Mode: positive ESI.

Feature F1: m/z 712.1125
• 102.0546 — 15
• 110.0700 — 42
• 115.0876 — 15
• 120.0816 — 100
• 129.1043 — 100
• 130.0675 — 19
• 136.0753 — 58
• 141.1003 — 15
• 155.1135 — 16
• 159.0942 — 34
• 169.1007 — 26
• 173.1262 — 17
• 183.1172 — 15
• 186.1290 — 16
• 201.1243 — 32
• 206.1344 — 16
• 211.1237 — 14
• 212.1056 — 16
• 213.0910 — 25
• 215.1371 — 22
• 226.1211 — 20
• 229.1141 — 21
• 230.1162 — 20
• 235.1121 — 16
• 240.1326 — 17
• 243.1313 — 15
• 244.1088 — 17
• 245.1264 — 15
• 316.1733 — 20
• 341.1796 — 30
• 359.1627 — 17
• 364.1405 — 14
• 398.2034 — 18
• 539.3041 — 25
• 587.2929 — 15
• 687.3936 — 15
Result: Small ions: 129.1043 C6H13N2O+, 115.0876 C5H11N2O+, 102.0546 C4H8NO2+. No confident formula. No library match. Retention 4.0 min.

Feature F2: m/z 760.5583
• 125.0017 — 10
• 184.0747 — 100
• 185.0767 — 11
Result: Tentative composition C40H79N3O8P+. Retention 7.6 min.
Candidates for C40H79N3O8P [M+H]+, with the chance of each: CCCCCCCCCCCCCCCC(=O)OCC(COP(=O)(O)OCC[N+](C)(C)C)OC(=O)CCCCCCCCCCC1(CCCC)N=N1 (0.13); CCCCCCCCCCCCCC(=O)OCC(COP(=O)(O)OCC[N+](C)(C)C)OC(=O)CCCCC1(CCCCCCCCCCCC)N=N1 (0.06); CCCCCCCCCCCCCCCC(=O)OCC(COP(=O)(O)OCC[N+](C)(C)C)OC(=O)CCCCC1(CCCCCCCCCC)N=N1 (0.05); CCCCCCCCCCCCCC(=O)OCC(COP(=O)(O)OCC[N+](C)(C)C)OC(=O)CCCCCCCCCCCCC1(CCCC)N=N1 (0.05); none of these (0.71)
Fragment ions: m/z 125.0017 C2H6O4P+

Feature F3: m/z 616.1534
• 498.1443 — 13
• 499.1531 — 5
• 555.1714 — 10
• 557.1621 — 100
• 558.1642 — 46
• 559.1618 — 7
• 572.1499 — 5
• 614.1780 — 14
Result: No confident formula. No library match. Retention 5.4 min.

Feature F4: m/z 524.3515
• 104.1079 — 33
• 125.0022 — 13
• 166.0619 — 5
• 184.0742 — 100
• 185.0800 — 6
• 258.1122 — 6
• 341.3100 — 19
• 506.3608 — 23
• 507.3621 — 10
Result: Small ions: 104.1079 C5H14NO+. Commonly read as 104.1079 (choline), though other structures fit. Ranked ion formulas (unconfirmed): C29H51NO5P+, score 0.10. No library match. Retention 6.1 min.

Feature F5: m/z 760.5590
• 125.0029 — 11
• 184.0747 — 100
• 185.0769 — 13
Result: Tentative composition C40H79N3O8P+. Retention 6.8 min.
Candidates for C40H79N3O8P [M+H]+, with the chance of each: CCCCCCCCCCCCCCCC(=O)OCC(COP(=O)(O)OCC[N+](C)(C)C)OC(=O)CCCCCCCCCCC1(CCCC)N=N1 (0.13); CCCCCCCCCCCCCC(=O)OCC(COP(=O)(O)OCC[N+](C)(C)C)OC(=O)CCCCC1(CCCCCCCCCCCC)N=N1 (0.06); CCCCCCCCCCCCCCCC(=O)OCC(COP(=O)(O)OCC[N+](C)(C)C)OC(=O)CCCCC1(CCCCCCCCCC)N=N1 (0.05); CCCCCCCCCCCCCC(=O)OCC(COP(=O)(O)OCC[N+](C)(C)C)OC(=O)CCCCCCCCCCCCC1(CCCC)N=N1 (0.05); none of these (0.71)

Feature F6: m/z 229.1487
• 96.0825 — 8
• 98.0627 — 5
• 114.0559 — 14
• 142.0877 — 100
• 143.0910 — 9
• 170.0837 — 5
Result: Small ions: 96.0825 C6H10N+. No confident formula. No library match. Retention 0.6 min.

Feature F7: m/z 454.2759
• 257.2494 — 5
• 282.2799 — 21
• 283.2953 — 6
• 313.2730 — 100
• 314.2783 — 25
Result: Ranked ion formulas (unconfirmed): C23H40N3O4S+, score 0.12. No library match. Retention 5.4 min.

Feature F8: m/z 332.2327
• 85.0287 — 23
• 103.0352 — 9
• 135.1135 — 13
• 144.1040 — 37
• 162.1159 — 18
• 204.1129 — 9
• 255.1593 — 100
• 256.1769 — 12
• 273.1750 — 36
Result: Small ions: 144.1040 C7H14NO2+. Ranked ion formulas (unconfirmed): C19H30N3O2+, score 0.09. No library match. Retention 3.3 min.

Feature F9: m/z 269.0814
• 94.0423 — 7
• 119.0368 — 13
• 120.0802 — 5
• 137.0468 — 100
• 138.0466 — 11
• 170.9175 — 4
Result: Ranked ion formulas (unconfirmed): C11H14ClN4O2+, score 0.25; C10H14N4O3P+, score 0.12. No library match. Retention 0.7 min.

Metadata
Organism or sample type: Mus musculus
Acquired on: micrOTOF-Q II
Preparation in this study: Heart tissue extracted into aqueous and organic phases; analysed by LC-MS on a micrOTOF-Q II.
Run details: strain: C3H/HeJ; treatment: infected with Trypanosoma cruzi; extract: aqueous; material: heart tissue
Data set: Determinants of Chagas disease progression
